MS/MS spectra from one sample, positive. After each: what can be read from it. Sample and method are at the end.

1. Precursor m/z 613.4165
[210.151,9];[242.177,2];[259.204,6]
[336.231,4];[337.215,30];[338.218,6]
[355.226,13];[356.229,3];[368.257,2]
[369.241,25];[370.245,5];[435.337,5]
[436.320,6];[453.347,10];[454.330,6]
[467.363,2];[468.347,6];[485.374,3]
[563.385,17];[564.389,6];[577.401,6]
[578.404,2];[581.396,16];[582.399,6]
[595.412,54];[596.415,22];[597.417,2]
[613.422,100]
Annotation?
C31H57N4O8+; most likely C31H56N4O8 as [M+H]+. No structure assigned. Observed at 58.9 min.

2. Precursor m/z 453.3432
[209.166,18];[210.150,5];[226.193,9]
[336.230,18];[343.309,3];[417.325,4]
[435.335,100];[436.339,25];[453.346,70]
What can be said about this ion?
Tentatively O=C1CCCCC(=O)NCCCCCCNC(=O)CCCCC(=O)NCCCCCCN1 (C24H44N4O4, [M+H]+). (p = 0.65). Observed at 59.2 min.
Chance of each structure for C24H44N4O4 [M+H]+: O=C1CCCCC(=O)NCCCCCCNC(=O)CCCCC(=O)NCCCCCCN1, p=65%; O=C1CCCCCNC(=O)CCCCCNC(=O)CCCCCNC(=O)CCCCCN1, p=8%; none of these, p=27%
Fragment ions: m/z 453.346 precursor; m/z 435.335 C24H43N4O3+ (loss of H2O); m/z 210.150 C12H20NO2+; m/z 209.166 C12H21N2O+

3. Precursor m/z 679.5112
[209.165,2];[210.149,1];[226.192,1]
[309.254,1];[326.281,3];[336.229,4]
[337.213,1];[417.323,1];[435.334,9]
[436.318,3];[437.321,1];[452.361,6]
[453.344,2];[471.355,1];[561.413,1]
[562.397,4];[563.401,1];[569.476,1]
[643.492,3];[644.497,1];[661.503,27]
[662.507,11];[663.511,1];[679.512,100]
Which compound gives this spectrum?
C36H67N6O6+; most likely C36H66N6O6 as [M+H]+. No structure assigned. (p = 0.75). Observed at 59.5 min.
Chance of each structure for C36H66N6O6 [M+H]+: O=C1CCCCC(=O)NCCCCCCNC(=O)CCCCC(=O)NCCCCCCNC(=O)CCCCC(=O)NCCCCCCN1, p=17%; none of these, p=83%
Fragment ions: m/z 679.512 precursor; m/z 661.503 C36H65N6O5+ (loss of H2O); m/z 643.492 C36H63N6O4+ (loss of 2 H2O); m/z 562.397 C30H52N5O5+; m/z 453.344 C24H45N4O4+; m/z 452.361 C24H46N5O3+; m/z 436.318 C24H42N3O4+; m/z 435.334 C24H43N4O3+; m/z 336.229 C18H30N3O3+; m/z 326.281 C18H36N3O2+; m/z 209.165 C12H21N2O+

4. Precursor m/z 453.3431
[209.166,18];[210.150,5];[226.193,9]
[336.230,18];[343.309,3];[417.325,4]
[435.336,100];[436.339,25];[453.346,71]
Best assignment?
Tentatively O=C1CCCCC(=O)NCCCCCCNC(=O)CCCCC(=O)NCCCCCCN1 (C24H44N4O4, [M+H]+). Likely class: Lactams. (p = 0.65). Observed at 59.8 min.
Chance of each structure for C24H44N4O4 [M+H]+: O=C1CCCCC(=O)NCCCCCCNC(=O)CCCCC(=O)NCCCCCCN1, p=65%; O=C1CCCCCNC(=O)CCCCCNC(=O)CCCCCNC(=O)CCCCCN1, p=8%; none of these, p=27%
Fragment ions: m/z 453.346 precursor; m/z 435.336 C24H43N4O3+ (loss of H2O); m/z 210.150 C12H20NO2+; m/z 209.166 C12H21N2O+

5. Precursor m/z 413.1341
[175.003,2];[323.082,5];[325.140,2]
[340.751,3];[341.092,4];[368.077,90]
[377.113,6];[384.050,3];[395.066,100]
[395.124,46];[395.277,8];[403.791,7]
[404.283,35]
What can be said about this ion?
Losses from the precursor: H2O to 395.124, C2H7N to 368.077. Observed at 59.9 min.

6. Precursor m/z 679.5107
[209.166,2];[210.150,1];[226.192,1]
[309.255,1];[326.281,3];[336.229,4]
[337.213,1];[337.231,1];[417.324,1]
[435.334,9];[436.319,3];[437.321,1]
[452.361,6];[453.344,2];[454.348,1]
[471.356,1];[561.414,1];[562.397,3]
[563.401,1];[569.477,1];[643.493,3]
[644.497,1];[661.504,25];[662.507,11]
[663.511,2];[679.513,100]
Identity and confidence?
C36H67N6O6+; most likely C36H66N6O6 as [M+H]+. No structure assigned. (p = 0.75). Observed at 60.0 min.
Chance of each structure for C36H66N6O6 [M+H]+: O=C1CCCCC(=O)NCCCCCCNC(=O)CCCCC(=O)NCCCCCCNC(=O)CCCCC(=O)NCCCCCCN1, p=17%; none of these, p=83%
Fragment ions: m/z 679.513 precursor; m/z 661.504 C36H65N6O5+ (loss of H2O); m/z 643.493 C36H63N6O4+ (loss of 2 H2O); m/z 562.397 C30H52N5O5+; m/z 453.344 C24H45N4O4+; m/z 452.361 C24H46N5O3+; m/z 436.319 C24H42N3O4+; m/z 435.334 C24H43N4O3+; m/z 336.229 C18H30N3O3+; m/z 326.281 C18H36N3O2+; m/z 209.166 C12H21N2O+

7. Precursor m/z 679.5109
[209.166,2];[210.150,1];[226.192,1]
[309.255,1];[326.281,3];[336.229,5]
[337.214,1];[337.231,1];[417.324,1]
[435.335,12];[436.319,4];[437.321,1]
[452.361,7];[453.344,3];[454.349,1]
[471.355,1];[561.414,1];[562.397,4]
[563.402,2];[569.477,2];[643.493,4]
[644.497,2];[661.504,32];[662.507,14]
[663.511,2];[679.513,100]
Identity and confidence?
C36H67N6O6+; most likely C36H66N6O6 as [M+H]+. No structure assigned. (p = 0.75). Observed at 60.3 min.
Chance of each structure for C36H66N6O6 [M+H]+: O=C1CCCCC(=O)NCCCCCCNC(=O)CCCCC(=O)NCCCCCCNC(=O)CCCCC(=O)NCCCCCCN1, p=17%; none of these, p=83%
Fragment ions: m/z 679.513 precursor; m/z 661.504 C36H65N6O5+ (loss of H2O); m/z 643.493 C36H63N6O4+ (loss of 2 H2O); m/z 562.397 C30H52N5O5+; m/z 453.344 C24H45N4O4+; m/z 452.361 C24H46N5O3+; m/z 436.319 C24H42N3O4+; m/z 435.335 C24H43N4O3+; m/z 336.229 C18H30N3O3+; m/z 326.281 C18H36N3O2+; m/z 209.166 C12H21N2O+

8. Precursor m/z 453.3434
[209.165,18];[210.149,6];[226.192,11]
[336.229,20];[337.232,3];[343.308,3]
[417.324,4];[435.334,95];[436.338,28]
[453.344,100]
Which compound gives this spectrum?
Tentatively O=C1CCCCC(=O)NCCCCCCNC(=O)CCCCC(=O)NCCCCCCN1 (C24H44N4O4, [M+H]+). (p = 0.65). Observed at 60.3 min.
Chance of each structure for C24H44N4O4 [M+H]+: O=C1CCCCC(=O)NCCCCCCNC(=O)CCCCC(=O)NCCCCCCN1, p=65%; O=C1CCCCCNC(=O)CCCCCNC(=O)CCCCCNC(=O)CCCCCN1, p=8%; none of these, p=27%
Fragment ions: m/z 453.344 precursor; m/z 435.334 C24H43N4O3+ (loss of H2O); m/z 417.324 C24H41N4O2+ (loss of 2 H2O); m/z 336.229 C18H30N3O3+; m/z 226.192 C12H24N3O+; m/z 210.149 C12H20NO2+; m/z 209.165 C12H21N2O+

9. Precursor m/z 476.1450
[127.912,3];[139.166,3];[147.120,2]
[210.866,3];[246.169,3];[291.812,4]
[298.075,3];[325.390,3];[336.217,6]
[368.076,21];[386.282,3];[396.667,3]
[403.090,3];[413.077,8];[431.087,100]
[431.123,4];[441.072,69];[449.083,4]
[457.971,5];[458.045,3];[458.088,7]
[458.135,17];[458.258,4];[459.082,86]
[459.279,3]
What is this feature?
Losses from the precursor: H2O to 458.135, C2H7N to 431.087. Observed at 60.3 min.

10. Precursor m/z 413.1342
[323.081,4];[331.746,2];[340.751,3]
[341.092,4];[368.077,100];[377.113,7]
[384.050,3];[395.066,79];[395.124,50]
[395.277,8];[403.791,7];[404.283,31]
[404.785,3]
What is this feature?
Losses from the precursor: H2O to 395.124, C2H7N to 368.077. Observed at 60.4 min.

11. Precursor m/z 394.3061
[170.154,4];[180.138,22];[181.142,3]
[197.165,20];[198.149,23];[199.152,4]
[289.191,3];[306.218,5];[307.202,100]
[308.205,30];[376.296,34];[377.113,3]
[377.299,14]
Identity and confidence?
C22H40N3O3+; most likely C22H39N3O3 as [M+H]+. No structure assigned. (p = 0.83). Observed at 60.5 min.
Fragment ions: m/z 376.296 C22H38N3O2+ (loss of H2O); m/z 307.202 C17H27N2O3+ (loss of C5H13N); m/z 306.218 C17H28N3O2+ (loss of C5H12O); m/z 198.149 C11H20NO2+; m/z 197.165 C11H21N2O+; m/z 180.138 C11H18NO+; m/z 170.154 C10H20NO+

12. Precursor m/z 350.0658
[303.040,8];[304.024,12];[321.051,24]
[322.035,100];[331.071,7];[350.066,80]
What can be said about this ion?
Losses from the precursor: C2H4 to 322.035, C2H6O to 304.024. Observed at 60.7 min.

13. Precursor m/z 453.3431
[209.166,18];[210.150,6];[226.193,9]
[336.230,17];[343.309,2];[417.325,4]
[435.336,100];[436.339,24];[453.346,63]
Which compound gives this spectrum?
Tentatively O=C1CCCCC(=O)NCCCCCCNC(=O)CCCCC(=O)NCCCCCCN1 (C24H44N4O4, [M+H]+). Likely class: Lactams. (p = 0.65). Observed at 60.9 min.
Chance of each structure for C24H44N4O4 [M+H]+: O=C1CCCCC(=O)NCCCCCCNC(=O)CCCCC(=O)NCCCCCCN1, p=65%; O=C1CCCCCNC(=O)CCCCCNC(=O)CCCCCNC(=O)CCCCCN1, p=8%; none of these, p=27%
Fragment ions: m/z 453.346 precursor; m/z 435.336 C24H43N4O3+ (loss of H2O); m/z 417.325 C24H41N4O2+ (loss of 2 H2O); m/z 210.150 C12H20NO2+; m/z 209.166 C12H21N2O+

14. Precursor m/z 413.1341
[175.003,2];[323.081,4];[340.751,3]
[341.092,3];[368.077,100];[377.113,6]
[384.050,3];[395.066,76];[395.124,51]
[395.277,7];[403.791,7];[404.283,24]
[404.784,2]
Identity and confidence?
Losses from the precursor: H2O to 395.124, C2H7N to 368.077. Observed at 61.0 min.

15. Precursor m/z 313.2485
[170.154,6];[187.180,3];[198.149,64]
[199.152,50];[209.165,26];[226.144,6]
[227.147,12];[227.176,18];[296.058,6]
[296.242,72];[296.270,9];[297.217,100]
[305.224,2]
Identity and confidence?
C17H33N2O3+; most likely C17H32N2O3 as [M+H]+. No structure assigned. This scan alone may not settle the call. (p = 0.87). Observed at 61.1 min.
Fragment ions: m/z 297.217 C16H29N2O3+ (loss of CH4); m/z 227.176 C12H23N2O2+ (loss of C5H10O); m/z 226.144 C12H20NO3+ (loss of C5H13N); m/z 209.165 C12H21N2O+; m/z 198.149 C11H20NO2+; m/z 170.154 C10H20NO+

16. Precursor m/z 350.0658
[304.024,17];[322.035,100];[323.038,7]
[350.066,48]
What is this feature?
Ion formula probably C19H12NO6+. May be an in-source fragment. (p = 0.71). Observed at 61.1 min.

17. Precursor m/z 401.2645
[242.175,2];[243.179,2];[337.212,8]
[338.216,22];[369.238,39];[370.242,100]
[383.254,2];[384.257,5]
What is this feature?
Ion formula probably C20H37N2O6+. Some main peaks are unassigned, so the spectrum may be mixed. Observed at 61.2 min.

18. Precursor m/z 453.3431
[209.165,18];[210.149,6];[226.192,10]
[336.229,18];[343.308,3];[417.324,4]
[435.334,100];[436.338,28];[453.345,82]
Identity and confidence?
Tentatively O=C1CCCCC(=O)NCCCCCCNC(=O)CCCCC(=O)NCCCCCCN1 (C24H44N4O4, [M+H]+). Likely class: Lactams. (p = 0.65). Observed at 61.4 min.
Chance of each structure for C24H44N4O4 [M+H]+: O=C1CCCCC(=O)NCCCCCCNC(=O)CCCCC(=O)NCCCCCCN1, p=65%; O=C1CCCCCNC(=O)CCCCCNC(=O)CCCCCNC(=O)CCCCCN1, p=8%; none of these, p=27%
Fragment ions: m/z 453.345 precursor; m/z 435.334 C24H43N4O3+ (loss of H2O); m/z 336.229 C18H30N3O3+; m/z 226.192 C12H24N3O+; m/z 210.149 C12H20NO2+; m/z 209.165 C12H21N2O+

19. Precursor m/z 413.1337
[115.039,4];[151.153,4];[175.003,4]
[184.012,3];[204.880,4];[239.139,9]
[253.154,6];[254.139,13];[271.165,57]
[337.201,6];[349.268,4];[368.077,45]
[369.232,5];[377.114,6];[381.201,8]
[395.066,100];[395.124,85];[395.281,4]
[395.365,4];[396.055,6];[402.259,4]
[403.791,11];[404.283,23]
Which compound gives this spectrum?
Losses from the precursor: H2O to 395.124, C2H7N to 368.077. Observed at 61.5 min.

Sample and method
Source given for the study: environmental samples
Acquired on: LTQ Orbitrap Velos Pro
Preparation in this study: Filtered stream water, nano-HPLC on in-house C18 column (ACN/water/formic acid gradient), LTQ Orbitrap Velos Pro, positive ESI, data-dependent top 5 CID MS2.
Setting: Laurel stream
Health: hydraulic fracturing impacted
Microcosm type: abiotic
Time: day 0
Material: stream water
Treatment: DBNPA biocide
Title: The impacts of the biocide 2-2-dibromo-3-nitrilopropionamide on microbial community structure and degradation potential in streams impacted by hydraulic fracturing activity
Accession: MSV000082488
